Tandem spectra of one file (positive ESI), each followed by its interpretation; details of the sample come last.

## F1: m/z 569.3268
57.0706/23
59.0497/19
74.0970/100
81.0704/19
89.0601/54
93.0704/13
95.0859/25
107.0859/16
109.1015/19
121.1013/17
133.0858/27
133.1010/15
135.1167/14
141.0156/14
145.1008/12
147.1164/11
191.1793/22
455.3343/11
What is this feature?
By mass alone: 109.1015 C8H13+, 107.0859 C8H11+, 95.0859 C7H11+, 93.0704 C7H9+, 89.0601 C4H9O2+, 81.0704 C6H9+, 74.0970 C4H12N+. No formula scored well. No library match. Retention time: 10.4 min.

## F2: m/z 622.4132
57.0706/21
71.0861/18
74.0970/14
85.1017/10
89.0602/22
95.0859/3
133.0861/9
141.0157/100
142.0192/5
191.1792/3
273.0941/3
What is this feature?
By mass alone: 89.0602 C4H9O2+, 85.1017 C6H13+. No formula scored well. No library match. Retention time: 10.4 min.

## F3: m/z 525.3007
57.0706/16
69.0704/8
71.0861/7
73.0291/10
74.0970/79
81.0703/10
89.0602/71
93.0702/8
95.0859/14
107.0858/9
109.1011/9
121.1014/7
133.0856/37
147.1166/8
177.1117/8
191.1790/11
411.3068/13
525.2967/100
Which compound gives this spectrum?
By mass alone: 109.1011 C8H13+, 107.0858 C8H11+, 95.0859 C7H11+, 93.0702 C7H9+, 89.0602 C4H9O2+, 81.0703 C6H9+, 74.0970 C4H12N+, 71.0861 C5H11+, 69.0704 C5H9+. No formula scored well. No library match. Retention time: 10.4 min.

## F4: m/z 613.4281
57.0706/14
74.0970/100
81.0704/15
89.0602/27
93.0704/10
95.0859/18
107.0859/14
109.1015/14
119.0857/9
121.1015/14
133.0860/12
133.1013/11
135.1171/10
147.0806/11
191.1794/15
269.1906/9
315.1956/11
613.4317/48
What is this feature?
Likely formula C32H62O9 ([M+Na]+, ion C32H62NaO9+). Class: Fatty Acyls. Another ion of the same compound would help confirm this. (p = 0.86). Retention time: 10.4 min.
Peak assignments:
  613.4317: C32H62NaO9+ (precursor)
  315.1956: C20H27O3+
  269.1906: C19H25O+
  191.1794: C14H23+
  119.0857: C9H11+
  109.1015: C8H13+
  107.0859: C8H11+
  95.0859: C7H11+
  93.0704: C7H9+
  81.0704: C6H9+
  57.0706: C4H9+

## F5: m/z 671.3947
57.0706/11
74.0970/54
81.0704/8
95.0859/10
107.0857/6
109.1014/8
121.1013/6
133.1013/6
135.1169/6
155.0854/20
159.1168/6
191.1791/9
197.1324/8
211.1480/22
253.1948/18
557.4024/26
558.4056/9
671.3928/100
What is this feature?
By mass alone: 155.0854 C12H11+, 109.1014 C8H13+, 107.0857 C8H11+, 95.0859 C7H11+, 81.0704 C6H9+, 74.0970 C4H12N+. No formula scored well. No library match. Retention time: 10.4 min.

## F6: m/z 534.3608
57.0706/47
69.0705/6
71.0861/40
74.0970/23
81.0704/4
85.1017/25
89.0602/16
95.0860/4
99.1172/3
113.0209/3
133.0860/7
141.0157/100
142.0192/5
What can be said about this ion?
By mass alone: 89.0602 C4H9O2+, 85.1017 C6H13+, 74.0970 C4H12N+. No formula scored well. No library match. Retention time: 10.4 min.

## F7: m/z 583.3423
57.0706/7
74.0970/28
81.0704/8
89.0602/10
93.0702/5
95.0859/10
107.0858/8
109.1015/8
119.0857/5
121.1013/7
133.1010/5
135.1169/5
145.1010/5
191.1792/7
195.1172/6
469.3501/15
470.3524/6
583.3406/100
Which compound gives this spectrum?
By mass alone: 119.0857 C9H11+, 109.1015 C8H13+, 107.0858 C8H11+, 95.0859 C7H11+, 93.0702 C7H9+, 89.0602 C4H9O2+, 81.0704 C6H9+, 74.0970 C4H12N+. Formula candidates: C26H51N2O12+, score 0.08. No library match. Retention time: 10.4 min.

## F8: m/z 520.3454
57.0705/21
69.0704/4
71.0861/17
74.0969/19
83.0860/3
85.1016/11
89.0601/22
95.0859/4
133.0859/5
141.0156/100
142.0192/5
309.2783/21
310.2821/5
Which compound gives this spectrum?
By mass alone: 89.0601 C4H9O2+, 85.1016 C6H13+, 74.0969 C4H12N+, 71.0861 C5H11+. No formula scored well. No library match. Retention time: 10.4 min.

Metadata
Source given for the study: environmental samples
Mass spectrometer: Q Exactive HF
Preparation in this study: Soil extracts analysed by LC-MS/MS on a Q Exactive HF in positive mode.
This injection: setting: forest; method: positive mode LC-MS/MS, Q Exactive HF; material: forest soil
Project: Tuebingen Forest Soil Meta-Metabolome
Accession: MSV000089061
